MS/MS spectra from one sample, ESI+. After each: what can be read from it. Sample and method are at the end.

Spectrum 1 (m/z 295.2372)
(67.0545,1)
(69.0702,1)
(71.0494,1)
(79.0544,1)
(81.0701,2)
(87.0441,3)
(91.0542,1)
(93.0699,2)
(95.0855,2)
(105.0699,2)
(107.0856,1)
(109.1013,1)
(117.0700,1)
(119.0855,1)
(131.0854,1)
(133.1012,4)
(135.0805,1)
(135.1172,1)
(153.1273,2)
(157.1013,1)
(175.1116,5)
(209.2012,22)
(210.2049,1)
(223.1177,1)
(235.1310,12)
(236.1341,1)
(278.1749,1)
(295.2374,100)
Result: Best ion formula, uncertain: C17H31N2O2+. This scan alone may not settle the call. tR 4.6 min.
Peaks: 71.0494 = C4H7O+ | 79.0544 = C6H7+ | 81.0701 = C6H9+ | 87.0441 = C4H7O2+ | 91.0542 = C7H7+ | 93.0699 = C7H9+ | 95.0855 = C7H11+ | 105.0699 = C8H9+ (loss of C9H22N2O2) | 107.0856 = C8H11+ (loss of C9H20N2O2) | 109.1013 = C8H13+ (loss of C9H18N2O2) | 117.0700 = C9H9+ (loss of C8H22N2O2) | 119.0855 = C9H11+ (loss of C8H20N2O2) | 131.0854 = C10H11+ (loss of C7H20N2O2) | 135.0805 = C9H11O+ (loss of C8H20N2O) | 135.1172 = C10H15+ (loss of C7H16N2O2) | 153.1273 = C10H17O+ (loss of C7H14N2O) | 157.1013 = C12H13+ (loss of C5H18N2O2) | 209.2012 = C13H25N2+ (loss of C4H6O2) | 295.2374 = C17H31N2O2+ (precursor)

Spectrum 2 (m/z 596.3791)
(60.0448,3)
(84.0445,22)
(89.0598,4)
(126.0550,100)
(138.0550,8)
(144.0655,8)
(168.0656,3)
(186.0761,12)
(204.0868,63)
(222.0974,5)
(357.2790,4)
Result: [M+H]+ of C32H53NO9; a weak lead is CC(=O)NC1C(OC2CC3C4CCC(C(C)CCC(=O)O)C4(C)CCC3C3(C)CCC(O)CC23)OC(CO)C(O)C1O or something close to it. Class: Steroids and steroid derivatives. tR 4.7 min.
Peaks: 84.0445 = C4H6NO+ | 126.0550 = C6H8NO2+ | 138.0550 = C7H8NO2+ | 144.0655 = C6H10NO3+ | 186.0761 = C8H12NO4+ | 204.0868 = C8H14NO5+ | 222.0974 = C8H16NO6+
Structure candidates for C32H53NO9 [M+H]+, most likely first: CC(=O)NC1C(OC2CC3C4CCC(C(C)CCC(=O)O)C4(C)CCC3C3(C)CCC(O)CC23)OC(CO)C(O)C1O: 11% | CC(=O)NC1C(OC2CCC3(C)C(C2)CC(O)C2C3CCC3(C)C(C(C)CCC(=O)O)CCC23)OC(CO)C(O)C1O: 8% | CC(=O)NC1C(OC2CC3CC(O)CCC3(C)C3CCC4(C)C(C(C)CCC(=O)O)CCC4C23)OC(CO)C(O)C1O: 5% | CC(=O)NC1C(OC2CCC3(C)C(CCC4C3CC(O)C3(C)C(C(C)CCC(=O)O)CCC43)C2)OC(CO)C(O)C1O: 5% | CC(=O)NC1C(OC2CCC3(C)C(C2)C(O)CC2C4CCC(C(C)CCC(=O)O)C4(C)CCC23)OC(CO)C(O)C1O: 4% | something else: 67%

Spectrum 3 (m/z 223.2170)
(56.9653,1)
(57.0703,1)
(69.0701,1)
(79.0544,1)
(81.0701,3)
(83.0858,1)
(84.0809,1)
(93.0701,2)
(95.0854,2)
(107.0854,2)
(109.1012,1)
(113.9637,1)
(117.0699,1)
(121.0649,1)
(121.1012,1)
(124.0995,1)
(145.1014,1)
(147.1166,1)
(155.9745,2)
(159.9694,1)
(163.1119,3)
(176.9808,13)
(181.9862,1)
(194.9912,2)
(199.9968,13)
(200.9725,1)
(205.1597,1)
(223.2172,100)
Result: By mass alone: 121.1012 C9H13+, 109.1012 C8H13+, 107.0854 C8H11+, 95.0854 C7H11+, 93.0701 C7H9+, 84.0809 C5H10N+, 83.0858 C6H11+, 81.0701 C6H9+, 79.0544 C6H7+, 69.0701 C5H9+, 57.0703 C4H9+. No formula scored well. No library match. tR 4.7 min.

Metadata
Sample origin: Homo sapiens
MS platform: Q Exactive
Study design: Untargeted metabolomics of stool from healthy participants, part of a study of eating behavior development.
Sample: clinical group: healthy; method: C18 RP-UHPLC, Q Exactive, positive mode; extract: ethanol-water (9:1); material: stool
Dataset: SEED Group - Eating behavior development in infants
Tags: Metabolomics
Repository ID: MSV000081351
